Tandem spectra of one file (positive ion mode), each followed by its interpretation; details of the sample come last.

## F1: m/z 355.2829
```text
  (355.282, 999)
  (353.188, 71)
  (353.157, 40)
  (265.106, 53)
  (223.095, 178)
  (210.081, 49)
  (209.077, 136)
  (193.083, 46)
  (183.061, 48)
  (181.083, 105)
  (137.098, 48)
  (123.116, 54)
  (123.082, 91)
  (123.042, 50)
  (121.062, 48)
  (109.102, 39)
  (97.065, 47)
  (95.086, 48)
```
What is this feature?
The ion is C21H39O4+. This scan alone may not settle the call. tR 465 s.

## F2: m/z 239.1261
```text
  (179.068, 52)
  (163.110, 191) [C11H15O+ loss of C2H4O3]
  (163.074, 203) [C10H11O2+ loss of C3H8O2]
  (159.116, 68) [C12H15+ loss of CH4O4]
  (157.019, 75)
  (139.005, 106)
  (123.117, 45) [C9H15+]
  (123.081, 226)
  (119.085, 165) [C9H11+]
  (111.043, 53) [C6H7O2+]
  (106.036, 60)
  (105.071, 63) [C8H9+]
  (105.033, 999) [C7H5O+]
  (97.064, 71) [C6H9O+]
  (95.051, 66) [C6H7O+]
  (91.055, 50) [C7H7+]
  (77.038, 67) [C6H5+]
```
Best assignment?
Ion C13H19O4+, likely [M+H]+ of C13H18O4; structure open. This scan alone may not settle the call. tR 307 s.

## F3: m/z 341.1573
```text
  (251.128, 74)
  (210.082, 103)
  (209.080, 481)
  (183.061, 115)
  (165.051, 88) [C7H10NaO3+]
  (163.075, 526) [C10H11O2+]
  (145.103, 72)
  (139.074, 80)
  (127.077, 88) [C7H11O2+]
  (125.095, 85)
  (123.080, 210)
  (123.041, 127)
  (121.100, 108)
  (109.102, 137) [C8H13+]
  (109.066, 125) [C7H9O+]
  (105.034, 999) [C7H5O+]
  (99.046, 87) [C5H7O2+]
  (97.065, 102) [C6H9O+]
```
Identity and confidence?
Best ion formula, uncertain: C15H26NaO7+. This spectrum alone may not be enough to confirm it. tR 430 s.

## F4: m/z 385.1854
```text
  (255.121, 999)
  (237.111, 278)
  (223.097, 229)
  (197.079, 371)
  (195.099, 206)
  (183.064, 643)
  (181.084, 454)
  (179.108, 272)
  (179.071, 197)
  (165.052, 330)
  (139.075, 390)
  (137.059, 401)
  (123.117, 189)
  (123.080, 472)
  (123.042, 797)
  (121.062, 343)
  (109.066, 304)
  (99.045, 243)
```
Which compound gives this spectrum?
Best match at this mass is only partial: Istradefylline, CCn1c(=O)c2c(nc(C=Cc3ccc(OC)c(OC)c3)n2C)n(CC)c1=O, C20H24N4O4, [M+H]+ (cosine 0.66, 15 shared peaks). tR 599 s.

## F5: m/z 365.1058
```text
  (365.105, 999) [C12H22NaO11+ (precursor)]
  (347.093, 73) [C12H20NaO10+ loss of H2O]
  (241.122, 66)
  (228.094, 56)
  (221.037, 82)
  (214.964, 64) [CH4NaO11+]
  (203.052, 222) [C6H12NaO6+]
  (187.057, 62) [C6H12NaO5+]
  (176.093, 62)
  (156.075, 88)
  (154.932, 93)
  (153.090, 86)
  (145.062, 77)
  (130.051, 105)
  (123.081, 62)
  (123.044, 62)
  (120.047, 58)
  (73.087, 55)
```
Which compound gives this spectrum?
Best ion formula, uncertain: C12H22NaO11+. tR 16 s.

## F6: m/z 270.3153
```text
  (270.316, 999) [C18H40N+ (precursor)]
  (187.225, 44)
  (186.221, 310) [C12H28N+ loss of C6H12]
  (184.208, 19)
  (140.057, 6)
  (139.006, 9)
  (137.096, 7)
  (135.083, 7)
  (123.083, 8)
  (123.041, 10)
  (121.100, 7)
  (121.065, 9)
  (119.084, 7)
  (113.061, 7)
  (109.099, 7)
  (107.088, 13)
  (102.127, 39) [C6H16N+]
  (101.057, 8)
```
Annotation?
The ion is C18H40N+. This scan alone may not settle the call. tR 400 s.

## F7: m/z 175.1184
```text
  (175.118, 65) [C6H15N4O2+ (precursor)]
  (172.953, 148)
  (156.972, 71)
  (154.940, 302)
  (138.966, 90)
  (136.930, 270)
  (133.985, 62)
  (130.098, 190) [C5H12N3O+ loss of CH3NO]
  (125.995, 120)
  (118.920, 410)
  (116.071, 141) [C5H10NO2+ loss of CH5N3]
  (113.072, 139) [C5H9N2O+ loss of CH6N2O]
  (88.954, 92)
  (84.960, 117)
  (84.082, 164) [C5H10N+ loss of CH5N3O2]
  (84.045, 59) [C4H6NO+ loss of C2H9N3O]
  (70.065, 999) [C4H8N+]
  (68.050, 61) [C4H6N+]
```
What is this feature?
[M+H]+ of C6H14N4O2; best candidate, uncertain: Arginine, NC(N)=NCCCC(N)C(=O)O. Likely class: Carboxylic acids and derivatives. tR 13 s.
Chance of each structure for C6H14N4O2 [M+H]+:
65% Arginine, NC(N)=NCCCC(N)C(=O)O
4% 2-amino-5-(hydrazinylmethylideneamino)pentanoic acid, NNC=NCCCC(N)C(=O)O
31% something else

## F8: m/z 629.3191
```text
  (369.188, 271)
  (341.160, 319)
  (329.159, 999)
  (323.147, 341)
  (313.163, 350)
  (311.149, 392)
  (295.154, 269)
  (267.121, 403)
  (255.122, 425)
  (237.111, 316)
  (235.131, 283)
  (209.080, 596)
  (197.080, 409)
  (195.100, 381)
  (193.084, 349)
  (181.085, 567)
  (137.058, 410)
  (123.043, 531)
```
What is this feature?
Candidate ion formulas, none certain: C31H49O13+ 0.21. tR 585 s.

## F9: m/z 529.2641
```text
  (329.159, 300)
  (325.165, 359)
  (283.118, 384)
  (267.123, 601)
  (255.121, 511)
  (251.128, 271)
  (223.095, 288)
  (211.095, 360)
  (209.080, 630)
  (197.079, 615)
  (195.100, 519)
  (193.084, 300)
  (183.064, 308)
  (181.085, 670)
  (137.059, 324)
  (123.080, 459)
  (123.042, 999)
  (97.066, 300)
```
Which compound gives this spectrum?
Candidate ion formulas, none certain: C26H41O11+ 0.27. tR 597 s.

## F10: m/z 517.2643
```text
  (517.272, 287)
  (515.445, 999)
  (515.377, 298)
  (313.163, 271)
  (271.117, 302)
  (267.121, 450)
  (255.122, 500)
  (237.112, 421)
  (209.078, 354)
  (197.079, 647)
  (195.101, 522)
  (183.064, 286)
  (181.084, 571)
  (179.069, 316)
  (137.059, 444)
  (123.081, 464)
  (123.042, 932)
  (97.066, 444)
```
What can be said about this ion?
Fragments with one fitting formula: 97.066 C6H9O+. tR 605 s.

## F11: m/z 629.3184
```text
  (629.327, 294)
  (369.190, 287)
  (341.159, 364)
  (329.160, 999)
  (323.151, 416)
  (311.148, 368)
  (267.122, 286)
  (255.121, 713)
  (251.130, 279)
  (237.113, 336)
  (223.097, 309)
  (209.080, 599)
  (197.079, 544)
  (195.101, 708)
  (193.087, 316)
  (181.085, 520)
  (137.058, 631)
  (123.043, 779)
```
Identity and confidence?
Candidate ion formulas, none certain: C31H49O13+ 0.17. tR 556 s.

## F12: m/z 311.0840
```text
  (311.084, 146) [C12H15N4O4S+ (precursor)]
  (245.106, 111) [C12H13N4O2+ loss of H2O2S]
  (230.082, 42)
  (218.025, 78)
  (173.060, 97)
  (157.081, 70)
  (157.016, 20)
  (156.078, 999)
  (156.013, 371) [C6H6NO2S+]
  (155.070, 65) [C8H11O3+]
  (154.063, 107)
  (141.054, 44) [C7H9O3+]
  (127.052, 35)
  (109.049, 22)
  (108.046, 399) [C6H6NO+]
  (92.051, 176) [C6H6N+]
```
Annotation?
[M+H]+ of C12H14N4O4S; best candidate, uncertain: Sulfadimethoxine, COc1cc(NS(=O)(=O)c2ccc(N)cc2)nc(OC)n1. This scan alone may not settle the call. tR 261 s.
Chance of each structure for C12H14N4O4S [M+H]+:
67% Sulfadimethoxine, COc1cc(NS(=O)(=O)c2ccc(N)cc2)nc(OC)n1
8% sulphamoprine, COc1cc(OC)nc(NS(=O)(=O)c2ccc(N)cc2)n1
4% Sulfadoxine, COc1ncnc(NS(=O)(=O)c2ccc(N)cc2)c1OC
21% something else

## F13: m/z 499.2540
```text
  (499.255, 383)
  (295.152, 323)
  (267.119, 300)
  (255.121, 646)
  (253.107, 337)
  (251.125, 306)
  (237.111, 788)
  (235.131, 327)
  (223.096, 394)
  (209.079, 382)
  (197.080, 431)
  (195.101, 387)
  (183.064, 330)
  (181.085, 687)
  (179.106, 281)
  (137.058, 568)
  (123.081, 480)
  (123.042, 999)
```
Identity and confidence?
Unknown. tR 601 s.

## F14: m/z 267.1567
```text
  (267.157, 999) [C13H24NaO4+ (precursor)]
  (265.139, 27)
  (249.146, 138) [C13H22NaO3+ loss of H2O]
  (249.111, 43)
  (209.076, 40)
  (205.082, 25)
  (203.109, 20)
  (203.073, 30)
  (187.081, 30)
  (179.102, 41)
  (159.080, 45)
  (131.002, 23)
  (129.067, 24)
  (123.080, 61)
  (121.102, 21) [C9H13+]
  (119.085, 33) [C9H11+]
  (107.087, 29) [C8H11+]
  (95.085, 44) [C7H11+]
```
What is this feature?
Best ion formula, uncertain: C13H24NaO4+. tR 230 s.

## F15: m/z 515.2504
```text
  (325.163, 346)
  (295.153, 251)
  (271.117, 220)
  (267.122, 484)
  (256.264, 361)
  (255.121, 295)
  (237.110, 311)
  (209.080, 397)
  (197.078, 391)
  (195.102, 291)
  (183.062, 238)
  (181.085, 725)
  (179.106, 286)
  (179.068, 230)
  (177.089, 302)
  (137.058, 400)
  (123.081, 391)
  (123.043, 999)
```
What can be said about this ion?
No confident match or formula. tR 570 s.

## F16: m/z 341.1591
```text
  (341.158, 298) [C15H26NaO7+ (precursor)]
  (339.178, 177)
  (255.122, 256)
  (209.081, 999)
  (191.069, 147) [C9H12NaO3+]
  (183.063, 443)
  (181.085, 206)
  (153.091, 162) [C9H13O2+]
  (139.076, 194) [C8H11O2+]
  (137.098, 163) [C9H13O+]
  (123.118, 219) [C9H15+]
  (123.081, 442)
  (123.043, 227)
  (111.042, 171) [C4H8NaO2+]
  (109.101, 181) [C8H13+]
  (97.065, 150) [C6H9O+]
  (95.085, 269) [C7H11+]
  (95.048, 163)
```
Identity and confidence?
Ion C15H26NaO7+, likely [M+Na]+ of C15H26O7; structure open. This scan alone may not settle the call. tR 589 s.

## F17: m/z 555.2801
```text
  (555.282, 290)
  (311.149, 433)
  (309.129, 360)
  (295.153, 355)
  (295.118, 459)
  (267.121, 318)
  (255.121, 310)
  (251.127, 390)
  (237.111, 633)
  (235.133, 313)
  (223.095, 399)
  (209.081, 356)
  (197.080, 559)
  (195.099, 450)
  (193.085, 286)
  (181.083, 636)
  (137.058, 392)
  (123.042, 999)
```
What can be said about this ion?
No annotation. tR 591 s.

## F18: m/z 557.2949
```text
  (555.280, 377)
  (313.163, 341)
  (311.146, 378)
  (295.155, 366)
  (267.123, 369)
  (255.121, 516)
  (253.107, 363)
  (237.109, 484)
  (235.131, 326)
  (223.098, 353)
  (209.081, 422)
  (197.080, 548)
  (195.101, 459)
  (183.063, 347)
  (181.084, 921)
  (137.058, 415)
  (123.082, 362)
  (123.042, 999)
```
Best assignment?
Candidate ion formulas, none certain: C26H46NaO11+ 0.10. tR 583 s.

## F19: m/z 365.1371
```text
  (365.137, 999) [C20H22NaO5+ (precursor)]
  (363.175, 93)
  (363.146, 71)
  (307.152, 117)
  (305.203, 75)
  (293.132, 76)
  (277.143, 82)
  (243.101, 71)
  (237.112, 124)
  (209.077, 73)
  (193.083, 78) [C9H14NaO3+]
  (165.051, 92) [C7H10NaO3+]
  (163.074, 119)
  (139.007, 212)
  (123.082, 202)
  (123.042, 160)
  (121.065, 93) [C8H9O+]
  (109.101, 76) [C8H13+]
```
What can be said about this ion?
Best ion formula, uncertain: C20H22NaO5+. This scan alone may not settle the call. tR 429 s.

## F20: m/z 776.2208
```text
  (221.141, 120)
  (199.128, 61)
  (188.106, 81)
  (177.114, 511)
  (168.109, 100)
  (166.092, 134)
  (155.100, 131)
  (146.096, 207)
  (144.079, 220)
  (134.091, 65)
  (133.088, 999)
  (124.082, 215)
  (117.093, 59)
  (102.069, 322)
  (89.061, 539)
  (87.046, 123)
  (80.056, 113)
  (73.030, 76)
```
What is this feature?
Fragments with one fitting formula: 117.093 C6H13O2+, 89.061 C4H9O2+. tR 324 s.

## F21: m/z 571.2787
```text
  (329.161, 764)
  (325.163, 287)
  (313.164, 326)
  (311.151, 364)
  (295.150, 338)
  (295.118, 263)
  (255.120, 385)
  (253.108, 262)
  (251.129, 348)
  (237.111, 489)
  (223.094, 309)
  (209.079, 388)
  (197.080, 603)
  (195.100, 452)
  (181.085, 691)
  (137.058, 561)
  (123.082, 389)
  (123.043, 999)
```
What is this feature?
Candidate ion formulas, none certain: C28H43O12+ 0.11. tR 558 s.

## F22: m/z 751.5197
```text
  (751.520, 999) [C37H76NaO13+ (precursor)]
  (403.197, 9)
  (385.182, 9)
  (345.154, 9)
  (295.151, 13)
  (283.114, 15)
  (255.121, 13)
  (237.111, 10)
  (223.097, 12) [C12H15O4+]
  (221.114, 9)
  (209.080, 12)
  (197.078, 14)
  (183.064, 12)
  (181.086, 12)
  (177.088, 10)
  (139.006, 9)
  (137.059, 16)
  (123.041, 27)
```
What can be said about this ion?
Best ion formula, uncertain: C37H76NaO13+. This ion alone may not settle the call. tR 459 s.

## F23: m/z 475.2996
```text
  (419.237, 73) [C24H36O4P+ loss of C4H8]
  (364.176, 156)
  (363.173, 814) [C20H28O4P+]
  (309.121, 40)
  (308.117, 162)
  (307.111, 959) [C16H20O4P+]
  (267.122, 41)
  (255.121, 55)
  (252.053, 137)
  (251.048, 999)
  (209.080, 42)
  (197.079, 57)
  (181.085, 64)
  (147.118, 58) [C11H15+]
  (137.059, 57)
  (123.082, 53)
  (123.043, 91)
  (97.066, 39)
```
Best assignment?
Ion C28H44O4P+, likely [M+H]+ of C28H43O4P; structure open. tR 504 s.
Chance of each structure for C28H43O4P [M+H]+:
30% bis(2,4-ditert-butylphenyl) hydrogen phosphate, CC(C)(C)c1ccc(OP(=O)(O)Oc2ccc(C(C)(C)C)cc2C(C)(C)C)c(C(C)(C)C)c1
7% bis(2,6-ditert-butylphenyl) hydrogen phosphate, CC(C)(C)c1cccc(C(C)(C)C)c1OP(=O)(O)Oc1c(C(C)(C)C)cccc1C(C)(C)C
4% CC(C)(C)CC(C)(C)c1ccc(OP(=O)(O)Oc2ccc(C(C)(C)CC(C)(C)C)cc2)cc1
3% bis(3,5-ditert-butylphenyl) hydrogen phosphate, CC(C)(C)c1cc(OP(=O)(O)Oc2cc(C(C)(C)C)cc(C(C)(C)C)c2)cc(C(C)(C)C)c1
56% something else

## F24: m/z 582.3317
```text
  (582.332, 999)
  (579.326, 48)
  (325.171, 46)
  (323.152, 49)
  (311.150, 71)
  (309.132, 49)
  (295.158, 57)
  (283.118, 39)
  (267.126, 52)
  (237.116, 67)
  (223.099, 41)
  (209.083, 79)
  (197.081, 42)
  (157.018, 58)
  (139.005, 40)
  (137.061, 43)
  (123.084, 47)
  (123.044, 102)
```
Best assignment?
Candidate ion formulas, none certain: C27H52NO10S+ 0.17. tR 274 s.

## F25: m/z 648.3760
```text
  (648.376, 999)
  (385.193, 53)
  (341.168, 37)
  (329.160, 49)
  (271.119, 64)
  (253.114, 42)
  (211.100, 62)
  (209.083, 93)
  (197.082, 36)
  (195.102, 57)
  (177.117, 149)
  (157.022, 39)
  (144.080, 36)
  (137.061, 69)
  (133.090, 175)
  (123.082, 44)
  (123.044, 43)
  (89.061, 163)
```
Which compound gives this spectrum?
Candidate ion formulas, none certain: C35H54NO10+ 0.13. Fragments with one fitting formula: 89.061 C4H9O2+. tR 281 s.

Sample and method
Organism or sample type: Homo sapiens
Instrument: maXis
Study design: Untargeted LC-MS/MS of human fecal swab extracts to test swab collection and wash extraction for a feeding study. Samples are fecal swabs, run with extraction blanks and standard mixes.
Sample: material: feces (swab extract); method: C18 RP-UHPLC, positive ESI, Bruker maXis Impact HD; extract: 90% ethanol, resuspended in 50% methanol
Dataset: feeding study
Keywords: human, fecal, swab wash test
